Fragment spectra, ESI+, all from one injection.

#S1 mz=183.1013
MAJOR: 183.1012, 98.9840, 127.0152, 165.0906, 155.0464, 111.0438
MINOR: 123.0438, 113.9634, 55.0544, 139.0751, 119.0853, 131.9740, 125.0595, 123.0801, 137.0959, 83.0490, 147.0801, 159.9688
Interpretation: Composition C10H15O3+; not identified further. Eluted at 209 s.

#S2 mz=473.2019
MAJOR: 427.1965 [C22H27N4O5+ (CH2O2 lost)], 120.0806 [C8H10N+], 231.1123 [C13H15N2O2+], 299.1382 [C17H19N2O3+], 84.0443 [C4H6NO+], 455.1910 [C23H27N4O6+ (H2O lost)], 215.1023 [C9H15N2O4+], 70.0287 [C3H4NO+]
MINOR: 172.0754 [C11H10NO+], 428.2001, 197.0918 [C9H13N2O3+], 180.0652 [C9H10NO3+], 100.0755 [C5H10NO+], 186.0911 [C12H12NO+], 155.0811 [C7H11N2O2+], 263.1022 [C13H15N2O4+], 136.0757 [C8H10NO+], 300.1414
Interpretation: C23H29N4O7+; most likely C23H28N4O7 as [M+H]+. No structure assigned. Estimated probability 0.75. Eluted at 204 s.

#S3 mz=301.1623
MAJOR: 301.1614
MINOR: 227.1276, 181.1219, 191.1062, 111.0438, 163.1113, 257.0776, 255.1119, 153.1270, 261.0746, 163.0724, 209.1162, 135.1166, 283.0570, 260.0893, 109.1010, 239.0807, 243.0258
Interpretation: Tentative composition C11H21N6O4+. A better scan would help confirm this. Eluted at 210 s.

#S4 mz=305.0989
MAJOR: 219.0647 [C12H11O4+ (C2H7NaO2 lost)], 113.0595 [C6H9O2+], 261.0752, 223.0959 [C12H15O4+ (C2H3NaO2 lost)], 274.9980, 191.0699 [C11H11O3+], 213.0542 [C13H9O3+ (CH9NaO3 lost)], 263.0546, 165.0655, 305.0994 [C14H18NaO6+ precursor], 269.0439, 243.0647, 245.0781 [C12H14NaO4+ (C2H4O2 lost)], 187.0750 [C12H11O2+]
MINOR: 205.0855 [C12H13O3+], 245.0440, 163.0750 [C10H11O2+], 287.0546
Interpretation: C14H18NaO6+; most likely C14H18O6 as [M+Na]+. No structure assigned. A better scan would help confirm this. Estimated probability 0.86. Eluted at 214 s.

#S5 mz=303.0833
MAJOR: 303.0832 [C14H16NaO6+ precursor], 113.0595 [C6H9O2+], 205.0468 [C9H10NaO4+ (C5H6O2 lost)], 206.0545 [C9H11NaO4+•], 256.0955
MINOR: 261.0748 [C14H13O5+ (H3NaO lost)], 123.1166, 257.0997, 81.0698 [C6H9+], 102.0911, 163.0364 [C7H8NaO3+], 128.1068, 160.0200, 263.0888, 163.0721 [C8H12NaO2+], 202.1066, 95.0855 [C7H11+], 86.0962
Interpretation: C14H16NaO6+; most likely C14H16O6 as [M+Na]+. No structure assigned. Estimated probability 0.79. Eluted at 202 s.

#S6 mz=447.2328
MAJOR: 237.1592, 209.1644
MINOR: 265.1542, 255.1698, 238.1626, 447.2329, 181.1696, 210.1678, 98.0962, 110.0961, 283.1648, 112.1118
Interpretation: Formula candidates: C20H35N2O9+ 0.54. Under C20H35N2O9+: assigned ions: 283.1648 C14H23N2O4+, 265.1542 C14H21N2O3+, 255.1698 C13H23N2O3+, 237.1592 C13H21N2O2+, 209.1644 C12H21N2O+, 181.1696 C11H21N2+, 110.0961 C7H12N+, 98.0962 C6H12N+. Eluted at 212 s.

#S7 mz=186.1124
MAJOR: 57.0701 [C4H9+], 102.0912 [C5H12NO+ (C4H4O2 lost)], 102.0548 [C4H8NO2+ (C5H8O lost)], 85.0283 [C4H5O2+], 81.0698 [C6H9+], 121.1010, 167.1064, 72.0807 [C4H10N+]
MINOR: 85.0647 [C5H9O+], 67.0543 [C5H7+], 107.0854 [C8H11+ (CH5NO3 lost)], 123.1166, 149.0958, 93.0698 [C7H9+ (C2H7NO3 lost)], 73.0840, 163.0509, 95.0854 [C7H11+ (C2H5NO3 lost)], 123.0804 [C8H11O+ (CH5NO2 lost)]
Interpretation: C9H16NO3+; most likely C9H15NO3 as [M+H]+. No structure assigned. Estimated probability 0.81. Eluted at 216 s.
Possible structures for C9H15NO3 [M+H]+ (probability): CC(=O)CC(=O)NC(=O)CC(C)C (in silico) 7%; 2-methyl-N-(3-oxobutanoyl)butanamide, CCC(C)C(=O)NC(=O)CC(C)=O 6%; N-(3-oxobutanoyl)pentanamide, CCCCC(=O)NC(=O)CC(C)=O 4%; none of these 83%

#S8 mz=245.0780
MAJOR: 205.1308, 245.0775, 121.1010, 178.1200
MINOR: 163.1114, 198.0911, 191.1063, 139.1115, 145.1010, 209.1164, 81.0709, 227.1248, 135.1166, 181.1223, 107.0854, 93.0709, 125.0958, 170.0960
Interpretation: Tentative composition C12H14NaO4+. Some main peaks are unassigned, so the spectrum may be mixed. Eluted at 215 s.

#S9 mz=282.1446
MAJOR: 219.1126 [C12H15N2O2+ (CH5NO2 lost)], 163.0499 [C8H7N2O2+], 183.0649 [C9H11O4+ (C4H9N3 lost)], 265.1102, 221.1286 [C12H17N2O2+ (CH3NO2 lost)]
MINOR: 151.0499 [C7H7N2O2+], 245.1532, 235.0959, 109.0646 [C7H9O+], 123.0802 [C8H11O+], 69.0698 [C5H9+], 203.0701 [C12H11O3+ (CH9N3O lost)], 119.0854 [C9H11+], 220.1161, 236.1407, 141.0908 [C8H13O2+], 168.0776, 139.0388 [C7H7O3+]
Interpretation: Tentative composition C13H20N3O4+. A better scan would help confirm this. Estimated probability 0.75. Eluted at 214 s.

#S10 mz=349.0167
MAJOR: 349.0165 [C17H11ClN2NaOS+ precursor], 179.0395 [C9H9NOS+•]
MINOR: 178.0317 [C9H8NOS+], 249.0687, 180.0428, 163.0724, 86.0599
Interpretation: Tentative composition C17H11ClN2NaOS+. A better scan would help confirm this. Estimated probability 0.73. Eluted at 203 s.
Possible structures for C17H11ClN2OS [M+Na]+ (probability): N#CC(=C(O)C(Cl)c1ccccc1)c1nc2ccccc2s1 24%; N#CC(C(=O)C(Cl)c1ccccc1)c1nc2ccccc2s1 5%; none of these 71%

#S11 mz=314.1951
MAJOR: 209.1168 [C12H17O3+], 251.1272 [C14H19O4+ (C2H9NO lost)]
MINOR: 139.0387 [C7H7O3+], 210.1203, 255.0080, 252.1306, 83.0490 [C5H7O+], 97.0647 [C6H9O+], 145.0757
Interpretation: C16H28NO5+; most likely C16H24O5 as [M+NH4]+. No structure assigned. Estimated probability 0.83. Eluted at 203 s.

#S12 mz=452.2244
MAJOR: 298.2005 [C16H28NO4+], 84.0806 [C5H10N+], 166.1587 [C11H20N+], 452.2243 [C21H35NNaO8+ precursor], 123.1166 [C9H15+]
MINOR: 299.2039, 110.0962, 163.0724
Interpretation: [M+Na]+ of C21H35NO8; best candidate, uncertain: COC(=O)CCC(=O)OCCN1C(C)(C)CC(OC(=O)CCC(=O)OC)CC1(C)C. Estimated probability 0.52. Eluted at 201 s.
Possible structures for C21H35NO8 [M+Na]+ (probability): COC(=O)CCC(=O)OCCN1C(C)(C)CC(OC(=O)CCC(=O)OC)CC1(C)C 52%; none of these 48%

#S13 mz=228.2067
MAJOR: 72.0807 [C4H10N+], 183.1489 [C10H19N2O+ (C2H7N lost)], 156.1380 [C9H18NO+ (C3H8N2 lost)], 210.1206, 109.1010 [C8H13+], 209.1169
MINOR: 139.0388, 157.0493, 67.0543 [C5H7+], 173.1168, 181.9507, 163.9398, 167.0699, 110.0963 [C7H12N+], 81.0696 [C6H9+], 168.0744, 139.0752, 95.0854 [C7H11+]
Interpretation: Composition C12H26N3O+; not identified further. A better scan would help confirm this. Estimated probability 0.94. Eluted at 213 s.

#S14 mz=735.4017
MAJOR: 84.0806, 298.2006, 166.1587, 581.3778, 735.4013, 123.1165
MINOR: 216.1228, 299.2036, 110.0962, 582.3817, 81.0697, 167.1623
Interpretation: By mass alone: 166.1587 C11H20N+, 123.1165 C9H15+, 110.0962 C7H12N+, 84.0806 C5H10N+. Commonly read as 84.0806 (lysine or pipecolate immonium), though other structures fit. Eluted at 208 s.

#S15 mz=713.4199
MAJOR: 216.1225 [C10H18NO4+], 123.1165 [C9H15+], 84.0806 [C5H10N+], 298.2005 [C16H28NO4+], 713.4191 [C36H61N2O12+ precursor], 159.0648 [C7H11O4+]
MINOR: 81.0697 [C6H9+], 499.3002 [C25H43N2O8+], 115.0387 [C5H7O3+], 102.0911 [C5H12NO+], 166.1586 [C11H20N+], 285.1802 [C14H25N2O4+], 202.1069 [C9H16NO4+], 242.1380 [C12H20NO4+], 217.1260, 99.0438
Interpretation: Tentative composition C36H61N2O12+. Estimated probability 0.67. Eluted at 207 s.

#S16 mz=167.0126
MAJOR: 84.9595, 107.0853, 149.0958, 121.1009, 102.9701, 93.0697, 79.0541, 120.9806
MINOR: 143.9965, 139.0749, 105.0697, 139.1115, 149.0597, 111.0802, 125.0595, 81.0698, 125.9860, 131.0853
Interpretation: Likely inorganic or metal-containing ion. A better scan would help confirm this. Estimated probability 0.78. Eluted at 216 s.

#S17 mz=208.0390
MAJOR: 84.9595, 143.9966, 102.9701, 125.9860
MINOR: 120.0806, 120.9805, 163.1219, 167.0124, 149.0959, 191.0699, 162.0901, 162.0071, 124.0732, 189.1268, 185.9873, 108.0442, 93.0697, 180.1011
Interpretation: Unassigned. Eluted at 198 s.

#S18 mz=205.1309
MAJOR: 205.1312 [C10H18N2NaO+ precursor], 178.1199 [C9H17NNaO+ (HCN lost)]
MINOR: 188.0340, 132.0806 [C9H10N+ (CH8NNaO lost)], 145.1009, 179.1234, 159.1165, 119.0852 [C9H11+ (CH7N2NaO lost)], 187.1114, 113.9634, 164.1066 [C10H14NO+ (H4NNa lost)], 147.0805, 131.0853, 159.0806, 177.0910, 165.0658
Interpretation: Tentative composition C10H18N2NaO+. A better scan would help confirm this. Estimated probability 0.83. Eluted at 213 s.

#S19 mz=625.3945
MAJOR: 625.3937 [C35H53N4O6+ precursor], 449.2423 [C27H33N2O4+], 431.2318, 594.3524 [C34H48N3O6+ (CH5N lost)], 467.2528 [C27H35N2O5+], 576.3419 [C34H46N3O5+ (CH7NO lost)], 450.2445
MINOR: 100.1120 [C6H14N+], 432.2352, 391.1992, 462.2756, 595.3538, 607.3831 [C35H51N4O5+ (H2O lost)], 468.2580, 577.3469, 280.0499, 146.1173 [C7H16NO2+], 160.1119 [C11H14N+]
Interpretation: C35H53N4O6+; most likely C35H52N4O6 as [M+H]+. No structure assigned. Class: Carboxylic acids and derivatives. Estimated probability 0.83. Eluted at 212 s.
Possible structures for C35H52N4O6 [M+H]+ (probability): Citrinadin A, CNC12CN3C(C)CC(OC(=O)C(C(C)C)N(C)C)CC3CC1(O)C(C)(C)C1(C2)C(=O)Nc2c(C(=O)C3OC3(C)C)cccc21 43%; CCC(C)C(NC)C(=O)OC1CC(C)N2CC3(NC)CC4(C(=O)Nc5c(C(=O)C6OC6(C)C)cccc54)C(C)(C)C3(O)CC2C1 (in silico) 3%; none of these 54%

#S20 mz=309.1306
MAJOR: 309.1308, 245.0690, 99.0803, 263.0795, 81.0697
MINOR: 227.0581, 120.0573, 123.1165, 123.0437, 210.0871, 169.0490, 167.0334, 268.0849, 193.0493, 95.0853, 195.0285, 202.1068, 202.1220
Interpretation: Tentative composition C14H22NaO6+. This ion alone may not settle the call. Eluted at 206 s.

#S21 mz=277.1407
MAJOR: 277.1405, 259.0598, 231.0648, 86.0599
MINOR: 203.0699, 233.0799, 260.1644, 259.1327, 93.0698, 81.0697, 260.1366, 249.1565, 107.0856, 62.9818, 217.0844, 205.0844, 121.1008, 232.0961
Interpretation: By mass alone: 107.0856 C8H11+, 93.0698 C7H9+, 86.0599 C4H8NO+, 81.0697 C6H9+. Eluted at 207 s.

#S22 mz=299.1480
MAJOR: 183.0648 [C9H11O4+], 135.0802 [C9H11O+], 139.0387 [C7H7O3+], 69.0334 [C4H5O+], 107.0853 [C8H11+], 83.0490 [C5H7O+], 129.0544 [C6H9O3+]
MINOR: 217.0855 [C13H13O3+ (C2H10O3 lost)], 235.0961 [C13H15O4+ (C2H8O2 lost)], 111.0439 [C6H7O2+], 197.0797 [C10H13O4+], 299.1445, 147.0647 [C6H11O4+], 81.0697 [C6H9+], 85.0282 [C4H5O2+], 191.0700, 282.0747, 236.1035
Interpretation: C15H23O6+; most likely C15H22O6 as [M+H]+. No structure assigned. Estimated probability 0.85. Eluted at 215 s.

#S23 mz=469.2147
MAJOR: 469.2142 [C20H34N2NaO9+ precursor], 441.2197 [C19H34N2NaO8+ (CO lost)]
MINOR: 277.1518 [C13H22N2NaO3+], 442.2232, 187.0576 [C6H12NaO5+], 305.1466 [C14H22N2NaO4+], 205.0679 [C6H14NaO6+], 140.0680 [C5H11NNaO2+], 330.1143, 169.0465
Interpretation: Tentative composition C20H34N2NaO9+. Estimated probability 0.57. Eluted at 212 s.

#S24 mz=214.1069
MAJOR: 172.0964 [C8H14NO3+ (C2H2O lost)], 107.0853 [C8H11+], 101.0231 [C4H5O3+], 95.0853 [C7H11+], 149.0958, 195.1012, 214.1063 [C10H16NO4+ precursor]
MINOR: 177.0907, 121.1009, 57.0701 [C4H9+], 135.0802 [C9H11O+ (CH5NO3 lost)], 167.1063, 85.0282 [C4H5O2+], 85.0646 [C5H9O+], 93.0697 [C7H9+], 150.0992, 125.0230 [C6H5O3+ (C4H11NO lost)], 100.1119 [C6H14N+]
Interpretation: C10H16NO4+; most likely C10H15NO4 as [M+H]+. No structure assigned. Estimated probability 0.78. Eluted at 200 s.

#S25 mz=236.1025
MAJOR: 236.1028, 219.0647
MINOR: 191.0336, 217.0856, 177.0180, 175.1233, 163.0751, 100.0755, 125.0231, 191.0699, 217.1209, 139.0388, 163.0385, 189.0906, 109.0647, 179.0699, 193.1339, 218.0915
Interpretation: By mass alone: 139.0388 C7H7O3+, 125.0231 C6H5O3+, 109.0647 C7H9O+, 100.0755 C5H10NO+. Eluted at 215 s.

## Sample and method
Species: Alternaria
Acquired on: Q Exactive
Study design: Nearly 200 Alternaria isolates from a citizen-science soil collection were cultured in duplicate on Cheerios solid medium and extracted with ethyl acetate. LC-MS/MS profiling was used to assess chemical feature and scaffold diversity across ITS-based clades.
Time: 3 weeks
Material: fungal culture extract
Method: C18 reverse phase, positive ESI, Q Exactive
Extract: ethyl acetate
Title: Chemical and Genetic Fungal Diversity
